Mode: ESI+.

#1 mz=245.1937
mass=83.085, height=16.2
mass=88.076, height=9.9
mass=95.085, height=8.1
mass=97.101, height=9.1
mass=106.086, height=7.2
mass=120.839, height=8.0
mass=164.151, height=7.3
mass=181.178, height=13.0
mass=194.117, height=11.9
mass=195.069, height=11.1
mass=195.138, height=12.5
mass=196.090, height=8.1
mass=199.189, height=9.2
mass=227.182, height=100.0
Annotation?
Ranked ion formulas (unconfirmed): C14H29OS+, score 0.18. Mass differences fit H2O to 227.182, CH2O2 + H2O to 181.178. Small ions: 106.086 C4H12NO2+, 97.101 C7H13+, 83.085 C6H11+.

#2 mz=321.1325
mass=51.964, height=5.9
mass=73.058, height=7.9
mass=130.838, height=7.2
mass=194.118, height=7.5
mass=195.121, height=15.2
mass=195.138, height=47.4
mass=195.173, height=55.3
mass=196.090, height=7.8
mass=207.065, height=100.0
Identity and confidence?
Ion formula probably C17H21O6+.

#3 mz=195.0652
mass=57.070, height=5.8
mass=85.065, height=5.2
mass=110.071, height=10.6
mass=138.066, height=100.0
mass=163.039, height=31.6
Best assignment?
Ion formula C10H11O4+; adduct and structure open.

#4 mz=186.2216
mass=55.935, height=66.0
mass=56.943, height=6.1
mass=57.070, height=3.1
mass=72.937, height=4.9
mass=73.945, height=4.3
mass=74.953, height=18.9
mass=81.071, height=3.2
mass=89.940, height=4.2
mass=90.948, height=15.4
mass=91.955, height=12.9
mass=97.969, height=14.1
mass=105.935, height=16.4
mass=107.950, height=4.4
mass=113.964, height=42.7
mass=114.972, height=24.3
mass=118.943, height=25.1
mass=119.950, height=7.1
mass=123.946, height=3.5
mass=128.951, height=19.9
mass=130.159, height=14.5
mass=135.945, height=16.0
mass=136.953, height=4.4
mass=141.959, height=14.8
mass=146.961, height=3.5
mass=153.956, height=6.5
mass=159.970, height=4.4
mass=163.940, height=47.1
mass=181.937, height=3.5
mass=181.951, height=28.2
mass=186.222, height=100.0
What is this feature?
Ion formula probably C12H28N+. This spectrum alone may not be enough to confirm it. Some main peaks are unassigned, so the spectrum may be mixed.

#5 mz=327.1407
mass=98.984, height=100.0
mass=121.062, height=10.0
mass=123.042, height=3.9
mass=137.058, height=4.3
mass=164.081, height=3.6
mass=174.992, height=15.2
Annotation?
Ranked ion formulas (unconfirmed): C14H24NaO7+, score 0.29.

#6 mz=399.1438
mass=74.008, height=12.5
mass=79.937, height=13.5
mass=102.054, height=13.4 "C4H8NO2+"
mass=194.118, height=78.7 "C11H16NO2+"
mass=194.959, height=14.0
mass=194.979, height=33.4
mass=194.996, height=26.7
mass=195.103, height=15.3
mass=195.138, height=17.8
mass=195.932, height=21.7
mass=195.996, height=100.0
mass=196.170, height=21.6 "C12H22NO+"
mass=199.787, height=13.4
mass=234.074, height=13.2 "C10H10N4O3+•"
mass=250.093, height=18.8 "C10H12N5O3+ (C5H11NO2S lost)"
Identity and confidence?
Likely S-adenosyl-L-methionine, C[S+](CCC(N)C(=O)O)CC1OC(n2cnc3c(N)ncnc32)C(O)C1O or a close isomer (C15H23N6O5S, [M]+). (p = 0.83).
Chance of each structure for C15H23N6O5S [M]+: S-adenosyl-L-methionine, C[S+](CCC(N)C(=O)O)CC1OC(n2cnc3c(N)ncnc32)C(O)C1O, p=0.33 | C[S+](CCC(N)C(=O)O)C(O)C1OC(n2cnc3c(N)ncnc32)CC1O, p=0.04 | other, p=0.63

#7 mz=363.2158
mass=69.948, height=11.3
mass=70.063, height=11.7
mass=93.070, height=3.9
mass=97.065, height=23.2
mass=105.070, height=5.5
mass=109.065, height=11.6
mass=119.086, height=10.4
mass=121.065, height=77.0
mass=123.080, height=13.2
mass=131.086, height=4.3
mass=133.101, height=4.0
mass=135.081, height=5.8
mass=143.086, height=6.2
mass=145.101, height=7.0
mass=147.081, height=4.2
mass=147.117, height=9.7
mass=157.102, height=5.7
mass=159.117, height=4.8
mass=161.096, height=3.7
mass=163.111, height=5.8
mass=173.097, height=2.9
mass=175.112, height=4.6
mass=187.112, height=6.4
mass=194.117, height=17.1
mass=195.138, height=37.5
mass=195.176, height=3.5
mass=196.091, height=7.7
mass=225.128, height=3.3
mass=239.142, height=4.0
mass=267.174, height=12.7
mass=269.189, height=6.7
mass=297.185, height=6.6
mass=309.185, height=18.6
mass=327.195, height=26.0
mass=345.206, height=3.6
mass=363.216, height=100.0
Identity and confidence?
Mass differences fit 2 H2O to 327.195, 3 H2O to 309.185. Small ions: 159.117 C12H15+, 157.102 C12H13+, 147.117 C11H15+, 145.101 C11H13+, 143.086 C11H11+, 135.081 C9H11O+, 133.101 C10H13+, 131.086 C10H11+, 123.080 C8H11O+, 121.065 C8H9O+, 119.086 C9H11+, 109.065 C7H9O+, 105.070 C8H9+, 97.065 C6H9O+, 93.070 C7H9+.

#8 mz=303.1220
mass=159.044, height=15.5 "C10H7O2+ (C7H12O3 lost)"
mass=177.055, height=17.2 "C10H9O3+ (C7H10O2 lost)"
mass=195.065, height=6.2 "C10H11O4+ (C7H8O lost)"
mass=207.065, height=100.0 "C11H11O4+ (C6H8O lost)"
mass=275.127, height=9.4 "C16H19O4+ (CO lost)"
mass=285.112, height=3.4
mass=303.122, height=4.3 "C17H19O5+ (precursor)"
Annotation?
Likely mycophenolic acid, COc1c(C)c2c(c(O)c1CC=C(C)CCC(=O)O)C(=O)OC2 (C17H20O6, [M+H-H2O]+). Class: Isocoumarans. (p = 0.70).
Chance of each structure for C17H20O6 [M+H-H2O]+: mycophenolic acid, COc1c(C)c2c(c(O)c1CC=C(C)CCC(=O)O)C(=O)OC2, p=0.70 | COc1c(C)c2c(c(O)c1CCC1(C)CCC(=O)O1)C(=O)OC2, p=0.05 | COc1c(C)c2c(c(O)c1CC=CCCCC(=O)O)C(=O)OC2, p=0.04 | COc1c(C)c2c(c(O)c1CC=CCC(C)C(=O)O)C(=O)OC2, p=0.04 | COc1c(C)c2c(c(O)c1CC=C(C)CCC(=O)O)C(=O)CO2, p=0.04 | other, p=0.13

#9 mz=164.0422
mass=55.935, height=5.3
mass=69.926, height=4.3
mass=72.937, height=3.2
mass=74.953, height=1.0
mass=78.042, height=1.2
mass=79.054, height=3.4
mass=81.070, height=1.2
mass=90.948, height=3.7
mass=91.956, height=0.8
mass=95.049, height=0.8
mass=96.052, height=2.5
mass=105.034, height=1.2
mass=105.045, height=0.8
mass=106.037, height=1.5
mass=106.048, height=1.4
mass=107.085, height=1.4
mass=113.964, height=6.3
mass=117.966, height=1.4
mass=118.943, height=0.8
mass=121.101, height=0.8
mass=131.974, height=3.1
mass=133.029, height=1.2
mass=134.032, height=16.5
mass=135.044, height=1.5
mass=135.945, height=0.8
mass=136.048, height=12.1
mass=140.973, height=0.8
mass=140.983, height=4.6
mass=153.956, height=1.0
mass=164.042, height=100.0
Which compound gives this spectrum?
Mass differences fit CO to 136.048, CH2O to 134.032.

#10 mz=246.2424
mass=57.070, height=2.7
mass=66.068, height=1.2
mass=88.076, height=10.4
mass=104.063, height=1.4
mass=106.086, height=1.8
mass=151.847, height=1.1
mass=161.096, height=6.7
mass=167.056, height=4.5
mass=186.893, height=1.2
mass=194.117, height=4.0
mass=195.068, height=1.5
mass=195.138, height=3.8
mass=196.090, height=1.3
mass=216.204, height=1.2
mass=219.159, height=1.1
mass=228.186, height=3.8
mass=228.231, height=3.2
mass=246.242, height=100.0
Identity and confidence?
Ion formula C14H32NO2+; adduct and structure open.

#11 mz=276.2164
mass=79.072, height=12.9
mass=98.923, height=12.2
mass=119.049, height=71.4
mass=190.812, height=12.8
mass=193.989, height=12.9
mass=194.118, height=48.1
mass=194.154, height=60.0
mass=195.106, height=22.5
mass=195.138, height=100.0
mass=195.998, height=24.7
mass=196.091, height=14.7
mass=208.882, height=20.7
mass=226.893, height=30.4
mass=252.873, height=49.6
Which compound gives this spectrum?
Ion formula probably C14H30NO4+. Some main peaks are unassigned, so the spectrum may be mixed.

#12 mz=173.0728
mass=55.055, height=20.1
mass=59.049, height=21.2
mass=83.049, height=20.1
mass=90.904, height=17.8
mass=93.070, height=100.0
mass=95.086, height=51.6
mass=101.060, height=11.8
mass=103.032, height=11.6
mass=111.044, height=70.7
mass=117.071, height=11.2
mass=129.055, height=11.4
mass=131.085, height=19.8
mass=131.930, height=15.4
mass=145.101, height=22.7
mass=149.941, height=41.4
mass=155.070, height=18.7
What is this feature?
Small ions: 95.086 C7H11+, 93.070 C7H9+, 83.049 C5H7O+, 59.049 C3H7O+, 55.055 C4H7+.

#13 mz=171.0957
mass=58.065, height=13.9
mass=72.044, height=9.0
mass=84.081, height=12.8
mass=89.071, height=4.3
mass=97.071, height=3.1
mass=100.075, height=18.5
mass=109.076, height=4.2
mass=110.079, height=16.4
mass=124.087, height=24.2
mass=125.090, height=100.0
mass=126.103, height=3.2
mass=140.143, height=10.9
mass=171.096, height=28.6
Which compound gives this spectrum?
Mass differences fit CH2O2 to 125.090. Small ions: 84.081 C5H10N+, 58.065 C3H8N+.

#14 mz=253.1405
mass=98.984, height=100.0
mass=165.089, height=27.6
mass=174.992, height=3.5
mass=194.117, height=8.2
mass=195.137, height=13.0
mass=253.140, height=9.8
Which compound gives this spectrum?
Ranked ion formulas (unconfirmed): C12H22NaO4+, score 0.11.

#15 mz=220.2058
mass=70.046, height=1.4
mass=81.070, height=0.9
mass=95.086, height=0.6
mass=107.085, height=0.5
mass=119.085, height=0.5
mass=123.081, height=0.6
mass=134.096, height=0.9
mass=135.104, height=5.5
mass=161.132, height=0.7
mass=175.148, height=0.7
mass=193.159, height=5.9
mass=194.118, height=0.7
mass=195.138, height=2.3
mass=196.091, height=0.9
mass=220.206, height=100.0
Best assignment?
Ion formula probably C15H26N+.

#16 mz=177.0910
mass=55.935, height=3.9
mass=79.054, height=5.1 "C6H7+ (C5H6O2 lost)"
mass=81.070, height=4.5 "C6H9+ (C5H4O2 lost)"
mass=86.060, height=16.2
mass=91.054, height=31.9 "C7H7+ (C4H6O2 lost)"
mass=93.070, height=15.0 "C7H9+ (C4H4O2 lost)"
mass=95.086, height=6.0 "C7H11+ (C4H2O2 lost)"
mass=98.984, height=25.1
mass=107.086, height=14.9 "C8H11+ (C3H2O2 lost)"
mass=114.972, height=4.6
mass=117.070, height=90.4 "C9H9+ (C2H4O2 lost)"
mass=119.049, height=6.6 "C8H7O+ (C3H6O lost)"
mass=121.101, height=18.2 "C9H13+ (C2O2 lost)"
mass=128.951, height=4.8
mass=131.085, height=98.7 "C10H11+ (CH2O2 lost)"
mass=133.101, height=4.6 "C10H13+ (CO2 lost)"
mass=135.080, height=19.0 "C9H11O+ (C2H2O lost)"
mass=135.117, height=4.7
mass=149.023, height=100.0
mass=159.081, height=52.4 "C11H11O+ (H2O lost)"
mass=167.055, height=3.2
mass=177.091, height=24.9 "C11H13O2+ (precursor)"
What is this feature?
Ion formula C11H13O2+; adduct and structure open. (p = 0.99).
Chance of each structure for C11H12O2 [M+H]+: Allyl phenylacetate, C=CCOC(=O)Cc1ccccc1, p=0.11 | 4-oxo-2-phenylpentanal, CC(=O)CC(C=O)c1ccccc1, p=0.03 | other, p=0.86
